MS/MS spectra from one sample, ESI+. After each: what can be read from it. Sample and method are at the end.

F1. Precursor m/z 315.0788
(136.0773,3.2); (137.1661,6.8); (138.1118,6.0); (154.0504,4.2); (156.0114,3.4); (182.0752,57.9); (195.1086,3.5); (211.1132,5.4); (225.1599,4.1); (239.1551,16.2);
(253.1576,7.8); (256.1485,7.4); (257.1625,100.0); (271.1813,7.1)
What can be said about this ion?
Ion formula probably C10H16N2NaO8+. A better scan would help confirm this. Much of the strong signal is not assigned to this ion. Elutes at 2.7 min.

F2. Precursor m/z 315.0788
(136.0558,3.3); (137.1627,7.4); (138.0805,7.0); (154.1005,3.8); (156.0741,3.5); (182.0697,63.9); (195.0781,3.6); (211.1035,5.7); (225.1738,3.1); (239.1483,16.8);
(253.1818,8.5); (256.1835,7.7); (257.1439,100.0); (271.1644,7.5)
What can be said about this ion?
Ion formula probably C10H16N2NaO8+. A better scan would help confirm this. Much of the strong signal is not assigned to this ion. Elutes at 2.6 min.

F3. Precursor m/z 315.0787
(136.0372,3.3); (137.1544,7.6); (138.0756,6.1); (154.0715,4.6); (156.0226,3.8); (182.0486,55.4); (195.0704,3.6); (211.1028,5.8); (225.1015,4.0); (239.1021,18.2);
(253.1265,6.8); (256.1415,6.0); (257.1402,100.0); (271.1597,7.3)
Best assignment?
Ion formula probably C10H16N2NaO8+. A better scan would help confirm this. Much of the strong signal is not assigned to this ion. Elutes at 2.7 min.

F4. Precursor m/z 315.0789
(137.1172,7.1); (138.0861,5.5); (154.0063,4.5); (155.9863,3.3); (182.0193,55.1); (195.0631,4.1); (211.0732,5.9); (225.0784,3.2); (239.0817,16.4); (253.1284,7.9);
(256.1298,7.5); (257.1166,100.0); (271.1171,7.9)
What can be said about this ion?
Ion formula probably C10H16N2NaO8+. A better scan would help confirm this. Much of the strong signal is not assigned to this ion. Elutes at 2.7 min.

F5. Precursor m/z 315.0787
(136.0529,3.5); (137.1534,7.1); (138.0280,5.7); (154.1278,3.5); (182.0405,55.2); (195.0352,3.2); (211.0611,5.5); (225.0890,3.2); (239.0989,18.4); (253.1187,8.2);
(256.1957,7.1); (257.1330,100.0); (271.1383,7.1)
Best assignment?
Ion formula probably C10H16N2NaO8+. Much of the strong signal is not assigned to this ion. Elutes at 2.7 min.

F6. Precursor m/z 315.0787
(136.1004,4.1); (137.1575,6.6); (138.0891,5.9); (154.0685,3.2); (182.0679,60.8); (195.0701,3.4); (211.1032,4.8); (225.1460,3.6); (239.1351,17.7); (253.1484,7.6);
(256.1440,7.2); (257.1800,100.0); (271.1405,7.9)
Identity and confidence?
Ion formula probably C10H16N2NaO8+. A better scan would help confirm this. Much of the strong signal is not assigned to this ion. Elutes at 2.6 min.

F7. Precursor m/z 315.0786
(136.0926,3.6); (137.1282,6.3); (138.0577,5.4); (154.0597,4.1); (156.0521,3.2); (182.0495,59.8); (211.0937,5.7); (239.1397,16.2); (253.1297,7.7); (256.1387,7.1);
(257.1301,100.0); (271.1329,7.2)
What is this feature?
Ion formula probably C10H16N2NaO8+. A better scan would help confirm this. Much of the strong signal is not assigned to this ion. Elutes at 2.6 min.

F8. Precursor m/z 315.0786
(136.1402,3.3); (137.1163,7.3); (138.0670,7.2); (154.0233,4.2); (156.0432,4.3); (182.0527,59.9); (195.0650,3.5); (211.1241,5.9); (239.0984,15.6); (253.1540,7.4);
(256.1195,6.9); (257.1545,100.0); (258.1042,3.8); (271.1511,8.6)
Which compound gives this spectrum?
Ion formula probably C10H16N2NaO8+. A better scan would help confirm this. Much of the strong signal is not assigned to this ion. Elutes at 2.6 min.

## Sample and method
Species: Homo sapiens
Instrument: LTQ Orbitrap Velos (Thermo Scientific)
Material: maternal plasma
Dataset: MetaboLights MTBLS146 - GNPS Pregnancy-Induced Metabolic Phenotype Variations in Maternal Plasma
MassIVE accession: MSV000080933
